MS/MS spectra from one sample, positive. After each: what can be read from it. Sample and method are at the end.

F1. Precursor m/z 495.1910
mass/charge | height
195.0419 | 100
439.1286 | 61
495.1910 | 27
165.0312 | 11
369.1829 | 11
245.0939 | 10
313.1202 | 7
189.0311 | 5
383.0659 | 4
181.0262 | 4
Mass differences fit C4H8 to 439.1286. Tentative formulas, best first: C21H37O9P2+, score 0.70. Top candidate: [M+H]+ of C21H36O9P2. If C21H37O9P2+: fragments: 439.1286 C17H29O9P2+, 383.0659 C13H21O9P2+, 369.1829 C19H30O5P+, 313.1202 C15H22O5P+, 245.0939 C11H18O4P+, 195.0419 C6H12O5P+, 189.0311 C7H10O4P+, 165.0312 C5H10O4P+. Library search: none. Eluted at 4.7 min.

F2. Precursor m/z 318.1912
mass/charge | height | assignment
301.1648 | 100 | C15H25O6+ (NH3 lost)
157.0298 | 33 | 
318.1937 | 23 | C15H28NO6+ (precursor)
99.0354 | 20 | 
97.0603 | 11 | 
300.2507 | 11 | 
283.0804 | 11 | 
169.1382 | 8 | 
243.0954 | 8 | 
115.0919 | 8 | 
101.1204 | 8 | 
109.1140 | 7 | 
113.0288 | 6 | 
123.1494 | 5 | 
C15H28NO6+; most likely C15H24O6 as [M+NH4]+. No structure assigned. A better scan would help confirm this. Confidence 0.87. Eluted at 4.2 min.

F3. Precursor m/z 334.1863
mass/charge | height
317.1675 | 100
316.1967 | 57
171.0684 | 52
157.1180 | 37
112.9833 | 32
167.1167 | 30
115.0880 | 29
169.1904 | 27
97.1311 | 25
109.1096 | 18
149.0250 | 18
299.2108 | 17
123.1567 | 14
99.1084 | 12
Composition C15H28NO7+; not identified further. A better scan would help confirm this. Eluted at 4.2 min.

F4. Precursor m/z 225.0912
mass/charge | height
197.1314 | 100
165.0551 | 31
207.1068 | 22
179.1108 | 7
Composition C15H13O2+; not identified further. A better scan would help confirm this. Some main peaks are unassigned, so the spectrum may be mixed. Eluted at 4.4 min.

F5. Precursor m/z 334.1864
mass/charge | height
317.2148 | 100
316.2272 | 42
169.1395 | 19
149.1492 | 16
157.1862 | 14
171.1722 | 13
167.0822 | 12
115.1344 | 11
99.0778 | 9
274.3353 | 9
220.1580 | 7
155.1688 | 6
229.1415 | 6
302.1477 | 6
Composition C15H28NO7+; not identified further. A better scan would help confirm this. Eluted at 4.8 min.

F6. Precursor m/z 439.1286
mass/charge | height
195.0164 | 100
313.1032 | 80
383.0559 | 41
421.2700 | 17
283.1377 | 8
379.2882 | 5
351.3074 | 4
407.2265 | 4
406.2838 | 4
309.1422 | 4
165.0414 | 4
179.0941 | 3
Tentative formulas, best first: C18H23N4O7S+, score 0.10. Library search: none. Eluted at 4.6 min.

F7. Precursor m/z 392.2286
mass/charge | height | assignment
99.0439 | 100 | C5H7O2+
97.0645 | 72 | C6H9O+
123.0805 | 47 | C8H11O+
113.0599 | 45 | C6H9O2+
115.0754 | 42 | C6H11O2+
101.0593 | 38 | C5H9O2+
131.0706 | 33 | C6H11O3+
111.0802 | 21 | C7H11O+
149.0259 | 18 | 
127.0760 | 18 | C7H11O2+
157.0877 | 18 | 
336.0405 | 18 | 
141.0913 | 18 | C8H13O2+
374.2401 | 17 | 
Tentative composition C18H34NO8+. Confidence 0.64. Eluted at 4.4 min.

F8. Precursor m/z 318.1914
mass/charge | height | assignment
99.0439 | 100 | C5H7O2+
97.0647 | 35 | C6H9O+
157.0861 | 35 | C8H13O3+
115.0755 | 35 | C6H11O2+
101.0596 | 16 | C5H9O2+
141.0910 | 12 | C8H13O2+
113.0597 | 10 | C6H9O2+
123.0801 | 7 | C8H11O+
127.0757 | 5 | C7H11O2+
109.0651 | 5 | C7H9O+
145.0502 | 5 | C6H9O4+
125.0593 | 4 | C7H9O2+
111.0447 | 3 | 
95.0852 | 3 | 
C15H28NO6+; most likely C15H24O6 as [M+NH4]+. No structure assigned. Confidence 0.87. Eluted at 4.8 min.
Ranked candidates for C15H24O6 [M+NH4]+: CC=COC1C(C2COC(C)(C)O2)OC2OC(C)(C)OC21 0.11 | something else 0.89

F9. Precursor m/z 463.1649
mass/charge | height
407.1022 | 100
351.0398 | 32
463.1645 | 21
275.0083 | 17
Mass differences fit C4H8 to 407.1022. Tentative formulas, best first: C20H33O8P2+, score 0.40. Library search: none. Eluted at 4.4 min.

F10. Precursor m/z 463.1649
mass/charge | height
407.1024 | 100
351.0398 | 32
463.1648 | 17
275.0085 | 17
Mass differences fit C4H8 to 407.1024. Tentative formulas, best first: C20H33O8P2+, score 0.38. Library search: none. Eluted at 4.6 min.

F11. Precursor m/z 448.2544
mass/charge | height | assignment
97.0646 | 100 | C6H9O+
115.0753 | 88 | C6H11O2+
169.0860 | 78 | C9H13O3+
99.0439 | 67 | C5H7O2+
113.0597 | 46 | C6H9O2+
101.0596 | 41 | C5H9O2+
109.0648 | 39 | C7H9O+
123.0805 | 35 | C8H11O+
354.1914 | 34 | C18H28NO6+ (C3H10O3 lost)
131.0701 | 32 | C6H11O3+
353.1892 | 26 | 
111.0804 | 20 | C7H11O+
127.0753 | 20 | C7H11O2+
157.0862 | 18 | C8H13O3+
Tentative composition C21H38NO9+. Confidence 0.59. Eluted at 4.8 min.

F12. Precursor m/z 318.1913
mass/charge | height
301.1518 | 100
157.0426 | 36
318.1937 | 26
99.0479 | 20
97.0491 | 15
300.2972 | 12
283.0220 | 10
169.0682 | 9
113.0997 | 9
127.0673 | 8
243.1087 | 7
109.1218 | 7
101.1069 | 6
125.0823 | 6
Composition C15H28NO6+; not identified further. A better scan would help confirm this. Eluted at 4.4 min.

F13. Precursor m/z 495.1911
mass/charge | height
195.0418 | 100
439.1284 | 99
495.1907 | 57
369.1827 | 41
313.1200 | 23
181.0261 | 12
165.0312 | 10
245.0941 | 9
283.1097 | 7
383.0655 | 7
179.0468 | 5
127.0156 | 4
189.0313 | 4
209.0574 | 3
Mass differences fit C4H8 to 439.1284. Tentative formulas, best first: C21H37O9P2+, score 0.85. Top candidate: [M+H]+ of C21H36O9P2. If C21H37O9P2+: peaks explained: 439.1284 C17H29O9P2+, 383.0655 C13H21O9P2+, 369.1827 C19H30O5P+, 313.1200 C15H22O5P+, 283.1097 C14H20O4P+, 245.0941 C11H18O4P+, 195.0418 C6H12O5P+, 181.0261 C5H10O5P+, 179.0468 C6H12O4P+, 165.0312 C5H10O4P+. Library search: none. Eluted at 4.3 min.

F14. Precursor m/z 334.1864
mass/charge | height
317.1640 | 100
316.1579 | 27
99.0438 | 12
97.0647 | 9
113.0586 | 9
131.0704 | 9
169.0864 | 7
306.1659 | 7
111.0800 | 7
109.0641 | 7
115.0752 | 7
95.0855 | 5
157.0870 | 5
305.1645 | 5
Composition C15H28NO7+; not identified further. A better scan would help confirm this. Eluted at 4.8 min.

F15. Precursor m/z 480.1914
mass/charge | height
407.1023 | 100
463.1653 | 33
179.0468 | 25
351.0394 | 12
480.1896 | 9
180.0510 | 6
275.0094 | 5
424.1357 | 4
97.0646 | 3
Mass differences fit NH3 to 463.1653. No confident formula. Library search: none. Eluted at 4.5 min.

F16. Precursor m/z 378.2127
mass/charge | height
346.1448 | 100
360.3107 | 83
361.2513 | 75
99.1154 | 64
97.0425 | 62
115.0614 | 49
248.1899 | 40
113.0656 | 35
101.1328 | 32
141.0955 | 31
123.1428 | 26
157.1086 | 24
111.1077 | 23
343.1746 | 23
Tentative composition C17H32NO8+. A better scan would help confirm this. Eluted at 4.3 min.

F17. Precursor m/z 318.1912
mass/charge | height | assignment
99.0439 | 100 | C5H7O2+
97.0646 | 42 | C6H9O+
115.0752 | 34 | C6H11O2+
157.0860 | 34 | C8H13O3+
101.0595 | 14 | C5H9O2+
141.0909 | 10 | C8H13O2+
113.0596 | 8 | C6H9O2+
95.0853 | 7 | C7H11+
123.0811 | 7 | C8H11O+
169.0865 | 7 | C9H13O3+
145.0495 | 6 | C6H9O4+
125.0600 | 6 | C7H9O2+
109.0646 | 5 | C7H9O+
165.0915 | 5 | C10H13O2+
C15H28NO6+; most likely C15H24O6 as [M+NH4]+. No structure assigned. Confidence 0.88. Eluted at 4.7 min.
Ranked candidates for C15H24O6 [M+NH4]+: CC=COC1C(C2COC(C)(C)O2)OC2OC(C)(C)OC21 0.11 | something else 0.89

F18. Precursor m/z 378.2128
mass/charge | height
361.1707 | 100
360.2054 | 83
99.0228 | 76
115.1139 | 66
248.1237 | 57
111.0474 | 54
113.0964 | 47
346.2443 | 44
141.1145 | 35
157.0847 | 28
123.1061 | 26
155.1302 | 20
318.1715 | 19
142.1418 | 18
Tentative composition C17H32NO8+. A better scan would help confirm this. Eluted at 4.5 min.

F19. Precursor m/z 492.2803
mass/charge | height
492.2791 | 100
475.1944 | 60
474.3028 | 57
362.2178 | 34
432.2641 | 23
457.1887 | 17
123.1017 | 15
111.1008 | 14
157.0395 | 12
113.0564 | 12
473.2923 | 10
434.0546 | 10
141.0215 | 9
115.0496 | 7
Composition C23H42NO10+; not identified further. A better scan would help confirm this. Eluted at 4.7 min.

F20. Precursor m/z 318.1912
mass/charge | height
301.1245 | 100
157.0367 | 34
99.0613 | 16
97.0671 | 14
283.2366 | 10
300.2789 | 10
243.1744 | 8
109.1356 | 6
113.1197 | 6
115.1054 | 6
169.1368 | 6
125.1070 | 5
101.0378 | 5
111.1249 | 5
Composition C15H28NO6+; not identified further. A better scan would help confirm this. Eluted at 4.7 min.

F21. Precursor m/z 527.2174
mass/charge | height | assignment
227.0683 | 100 | C7H16O6P+
401.2091 | 92 | C20H34O6P+
127.0156 | 67 | C2H8O4P+
245.0941 | 54 | C11H18O4P+
241.0627 | 24 | C11H14O4P+
189.0313 | 20 | C7H10O4P+
197.0577 | 18 | C6H14O5P+
179.0470 | 11 | C6H12O4P+
101.0596 | 5 | C5H9O2+
301.1564 | 3 | 
527.2172 | 3 | C22H41O10P2+ (precursor)
C22H41O10P2+; most likely C22H40O10P2 as [M+H]+. No structure assigned. Confidence 0.81. Eluted at 4.4 min.
Ranked candidates for C22H40O10P2 [M+H]+: COP(=O)(OC)OCC(CO)(CO)COP(=O)(OC)Oc1ccc(C(C)(C)C)cc1C(C)(C)C (in silico) 0.14 | something else 0.86

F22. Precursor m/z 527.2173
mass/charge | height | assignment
227.0682 | 100 | C7H16O6P+
401.2090 | 89 | C20H34O6P+
127.0156 | 66 | C2H8O4P+
245.0940 | 54 | C11H18O4P+
241.0627 | 25 | C11H14O4P+
189.0313 | 21 | C7H10O4P+
197.0576 | 18 | C6H14O5P+
179.0468 | 10 | C6H12O4P+
301.1566 | 4 | 
101.0595 | 4 | 
527.2117 | 3 | C22H41O10P2+ (precursor)
C22H41O10P2+; most likely C22H40O10P2 as [M+H]+. No structure assigned. Confidence 0.81. Eluted at 4.6 min.
Ranked candidates for C22H40O10P2 [M+H]+: COP(=O)(OC)OCC(CO)(CO)COP(=O)(OC)Oc1ccc(C(C)(C)C)cc1C(C)(C)C (in silico) 0.14 | something else 0.86

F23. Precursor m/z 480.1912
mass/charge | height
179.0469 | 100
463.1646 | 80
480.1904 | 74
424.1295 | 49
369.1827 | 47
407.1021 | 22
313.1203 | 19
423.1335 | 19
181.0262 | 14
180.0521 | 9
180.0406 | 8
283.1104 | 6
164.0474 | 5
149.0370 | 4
Mass differences fit NH3 to 463.1646, C4H8 to 424.1295. No confident formula. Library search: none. Eluted at 4.4 min.

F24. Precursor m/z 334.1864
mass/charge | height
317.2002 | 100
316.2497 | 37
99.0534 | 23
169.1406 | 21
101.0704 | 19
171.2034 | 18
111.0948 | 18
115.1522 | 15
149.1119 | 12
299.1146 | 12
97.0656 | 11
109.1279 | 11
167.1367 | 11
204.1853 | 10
Composition C15H28NO7+; not identified further. A better scan would help confirm this. Eluted at 4.6 min.

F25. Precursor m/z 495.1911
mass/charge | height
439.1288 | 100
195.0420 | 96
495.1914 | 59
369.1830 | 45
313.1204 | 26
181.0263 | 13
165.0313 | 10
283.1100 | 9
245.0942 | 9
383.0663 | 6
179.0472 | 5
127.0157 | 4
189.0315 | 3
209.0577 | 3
Mass differences fit C4H8 to 439.1288. Tentative formulas, best first: C21H37O9P2+, score 0.84. Top candidate: [M+H]+ of C21H36O9P2. If C21H37O9P2+: peaks explained: 439.1288 C17H29O9P2+, 383.0663 C13H21O9P2+, 369.1830 C19H30O5P+, 313.1204 C15H22O5P+, 283.1100 C14H20O4P+, 245.0942 C11H18O4P+, 195.0420 C6H12O5P+, 181.0263 C5H10O5P+, 179.0472 C6H12O4P+, 165.0313 C5H10O4P+, 127.0157 C2H8O4P+. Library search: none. Eluted at 4.4 min.

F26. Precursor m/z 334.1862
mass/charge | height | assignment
97.0645 | 100 | C6H9O+
113.0597 | 67 | C6H9O2+
131.0704 | 59 | C6H11O3+
115.0753 | 59 | C6H11O2+
101.0595 | 58 | C5H9O2+
169.0859 | 53 | C9H13O3+
317.1667 | 47 | 
99.0439 | 46 | C5H7O2+
316.1932 | 37 | 
95.0855 | 32 | C7H11+
149.0613 | 25 | 
111.9549 | 23 | 
136.1202 | 20 | 
C15H28NO7+; most likely C15H24O7 as [M+NH4]+. No structure assigned. A better scan would help confirm this. Confidence 0.74. Eluted at 4.4 min.

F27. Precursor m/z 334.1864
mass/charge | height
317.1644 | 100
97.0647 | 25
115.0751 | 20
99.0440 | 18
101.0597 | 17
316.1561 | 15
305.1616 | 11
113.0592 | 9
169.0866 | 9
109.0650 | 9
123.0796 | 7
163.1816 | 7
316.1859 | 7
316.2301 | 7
Composition C15H28NO7+; not identified further. A better scan would help confirm this. Eluted at 4.6 min.

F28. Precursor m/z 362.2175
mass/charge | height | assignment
99.0439 | 100 | C5H7O2+
97.0645 | 63 | C6H9O+
113.0595 | 50 | C6H9O2+
101.0596 | 38 | C5H9O2+
115.0753 | 36 | C6H11O2+
111.0803 | 31 | C7H11O+
123.0804 | 28 | C8H11O+
302.1415 | 21 | 
131.0704 | 21 | C6H11O3+
362.2173 | 19 | C17H32NO7+ (precursor)
157.0866 | 18 | C8H13O3+
141.0912 | 12 | C8H13O2+
121.1008 | 12 | C9H13+
95.0846 | 11 | C7H11+
C17H32NO7+; most likely C17H28O7 as [M+NH4]+. No structure assigned. Confidence 0.78. Eluted at 4.5 min.

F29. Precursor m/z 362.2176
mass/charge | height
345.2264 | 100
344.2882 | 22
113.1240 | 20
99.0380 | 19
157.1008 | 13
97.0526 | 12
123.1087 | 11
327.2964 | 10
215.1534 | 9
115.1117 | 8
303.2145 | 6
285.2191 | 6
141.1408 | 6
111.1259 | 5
Composition C17H32NO7+; not identified further. A better scan would help confirm this. Some main peaks are unassigned, so the spectrum may be mixed. Eluted at 4.4 min.

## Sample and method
Mass spectrometer: LTQ Velos ETD
Run type: pooled QC
Method: LC-MS/MS lipidomics positive mode
Study: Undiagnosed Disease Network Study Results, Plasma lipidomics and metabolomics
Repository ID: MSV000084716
